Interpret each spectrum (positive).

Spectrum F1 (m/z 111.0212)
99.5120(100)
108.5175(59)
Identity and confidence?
Best ion formula, uncertain: C2H8O3P+. A better scan would help confirm this. Eluted at 565 s.

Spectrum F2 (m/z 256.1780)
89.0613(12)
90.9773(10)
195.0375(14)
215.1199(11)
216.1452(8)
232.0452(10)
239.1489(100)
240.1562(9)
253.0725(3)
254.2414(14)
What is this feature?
Likely pentaethylene glycol, OCCOCCOCCOCCOCCO (C10H22O6, [M+NH4]+). A better scan would help confirm this. (p = 0.77). Eluted at 575 s.
Peak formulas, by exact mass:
- 239.1489: C10H23O6+ (NH3 lost)
- 89.0613: C4H9O2+ from *CCOCCO
Structure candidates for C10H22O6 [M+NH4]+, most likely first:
- pentaethylene glycol, OCCOCCOCCOCCOCCO: 77%
- something else: 23%

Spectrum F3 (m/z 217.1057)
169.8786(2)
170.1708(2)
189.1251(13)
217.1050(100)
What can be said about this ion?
Likely inorganic or metal-containing ion. A better scan would help confirm this. (p = 0.73). Eluted at 541 s.

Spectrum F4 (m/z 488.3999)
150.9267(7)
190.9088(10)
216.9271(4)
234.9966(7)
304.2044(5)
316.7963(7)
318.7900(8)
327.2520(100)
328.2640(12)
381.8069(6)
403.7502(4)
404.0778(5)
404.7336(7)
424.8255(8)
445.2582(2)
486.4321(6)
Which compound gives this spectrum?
Best ion formula, uncertain: C27H54NO6+. Eluted at 526 s.
Peak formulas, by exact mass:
- 327.2520: C19H35O4+ (C8H19NO2 lost)

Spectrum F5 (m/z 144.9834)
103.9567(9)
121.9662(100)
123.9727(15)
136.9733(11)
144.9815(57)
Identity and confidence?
Best ion formula, uncertain: C5H2N2NaS+. Much of the strong signal is not assigned to this ion. Eluted at 540 s.

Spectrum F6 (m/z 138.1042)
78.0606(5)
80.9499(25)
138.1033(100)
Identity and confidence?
Best ion formula, uncertain: C7H12N3+. A better scan would help confirm this. Eluted at 527 s.

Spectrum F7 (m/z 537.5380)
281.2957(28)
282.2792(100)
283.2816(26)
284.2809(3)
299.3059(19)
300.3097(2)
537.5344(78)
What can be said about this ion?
[M+H]+ of C34H68N2O2; a weak lead is N-[2-(hexadecanoylamino)ethyl]hexadecanamide, CCCCCCCCCCCCCCCC(=O)NCCNC(=O)CCCCCCCCCCCCCCC or something close to it. Class: Fatty Acyls. (p = 0.68). Eluted at 534 s.
Peak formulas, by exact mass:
- 537.5344: C34H69N2O2+ precursor
- 299.3059: C18H39N2O+
- 282.2792: C18H36NO+
- 281.2957: C18H37N2+
Structure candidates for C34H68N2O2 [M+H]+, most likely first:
- N-[2-(hexadecanoylamino)ethyl]hexadecanamide, CCCCCCCCCCCCCCCC(=O)NCCNC(=O)CCCCCCCCCCCCCCC: 68%
- something else: 32%

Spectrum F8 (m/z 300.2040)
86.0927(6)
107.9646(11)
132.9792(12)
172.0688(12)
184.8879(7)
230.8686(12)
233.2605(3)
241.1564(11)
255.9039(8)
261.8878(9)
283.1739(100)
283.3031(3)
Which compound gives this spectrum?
[M+NH4]+ of C12H26O7; best candidate, uncertain: Hexaethylene glycol, OCCOCCOCCOCCOCCOCCO. A better scan would help confirm this. (p = 0.65). Eluted at 556 s.
Peak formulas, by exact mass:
- 283.1739: C12H27O7+ (NH3 lost)
Structure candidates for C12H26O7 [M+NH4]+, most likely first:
- Hexaethylene glycol, OCCOCCOCCOCCOCCOCCO: 65%
- something else: 35%

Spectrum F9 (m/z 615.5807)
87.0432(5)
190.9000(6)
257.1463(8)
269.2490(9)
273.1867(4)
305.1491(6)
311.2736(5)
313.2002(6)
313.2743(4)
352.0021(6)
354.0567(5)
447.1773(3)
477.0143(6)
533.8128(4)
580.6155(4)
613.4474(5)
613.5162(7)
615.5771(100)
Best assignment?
Best ion formula, uncertain: C38H76N2NaO2+. Another ion of the same compound would help confirm this. Eluted at 569 s.

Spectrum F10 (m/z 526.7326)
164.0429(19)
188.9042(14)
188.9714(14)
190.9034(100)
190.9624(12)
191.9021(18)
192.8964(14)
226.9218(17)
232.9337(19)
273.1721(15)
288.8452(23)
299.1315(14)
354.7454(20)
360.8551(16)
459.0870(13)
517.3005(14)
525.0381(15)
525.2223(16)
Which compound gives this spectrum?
Likely inorganic or metal-containing ion. A better scan would help confirm this. (p = 0.61). Eluted at 555 s.

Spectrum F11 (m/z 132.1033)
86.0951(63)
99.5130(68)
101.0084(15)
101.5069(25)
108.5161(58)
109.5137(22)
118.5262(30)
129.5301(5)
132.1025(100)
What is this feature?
Best ion formula, uncertain: C6H14NO2+. A better scan would help confirm this. Much of the strong signal is not assigned to this ion. Eluted at 554 s.

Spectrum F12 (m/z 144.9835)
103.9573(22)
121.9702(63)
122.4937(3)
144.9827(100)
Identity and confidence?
Best ion formula, uncertain: C5H2N2NaS+. A better scan would help confirm this. Eluted at 546 s.

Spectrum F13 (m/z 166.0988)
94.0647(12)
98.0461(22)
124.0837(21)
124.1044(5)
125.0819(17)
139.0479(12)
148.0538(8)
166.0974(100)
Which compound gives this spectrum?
C8H12N3O+; most likely C8H11N3O as [M+H]+. No structure assigned. A better scan would help confirm this. (p = 0.82). Eluted at 544 s.
Peak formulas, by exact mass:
- 166.0974: C8H12N3O+ precursor
- 94.0647: C6H8N+ (C2H4N2O lost)
Structure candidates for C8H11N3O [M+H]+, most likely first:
- N-(4,6-dimethylpyrimidin-2-yl)acetamide, CC(=O)Nc1nc(C)cc(C)n1: 28%
- N-(2,4-diaminophenyl)acetamide, CC(=O)Nc1ccc(N)cc1N: 4%
- something else: 68%

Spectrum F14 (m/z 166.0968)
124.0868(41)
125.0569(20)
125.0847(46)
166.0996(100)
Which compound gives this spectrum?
C8H12N3O+; most likely C8H11N3O as [M+H]+. No structure assigned. A better scan would help confirm this. (p = 0.86). Eluted at 542 s.
Peak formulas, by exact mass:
- 166.0996: C8H12N3O+ precursor
- 124.0868: C6H10N3+ (C2H2O lost)
Structure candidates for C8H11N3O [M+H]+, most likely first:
- N-(4,6-dimethylpyrimidin-2-yl)acetamide, CC(=O)Nc1nc(C)cc(C)n1: 28%
- N-(2,4-diaminophenyl)acetamide, CC(=O)Nc1ccc(N)cc1N: 4%
- something else: 68%

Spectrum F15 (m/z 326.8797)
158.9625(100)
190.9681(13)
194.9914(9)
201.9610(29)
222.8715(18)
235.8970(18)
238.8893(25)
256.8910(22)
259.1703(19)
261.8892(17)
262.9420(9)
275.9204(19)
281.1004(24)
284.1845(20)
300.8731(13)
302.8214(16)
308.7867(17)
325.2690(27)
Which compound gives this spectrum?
Likely inorganic or metal-containing ion. A better scan would help confirm this. (p = 0.72). Eluted at 560 s.

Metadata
Sample origin: Homo sapiens
MS platform: maXis
Extract: ethanol-water 1:1
Material: facial skin swab
Clinical group: healthy
Method: C18 reverse phase, ESI positive, maXis
Data set: Shiseido skin samples
Keywords: skin, beauty products
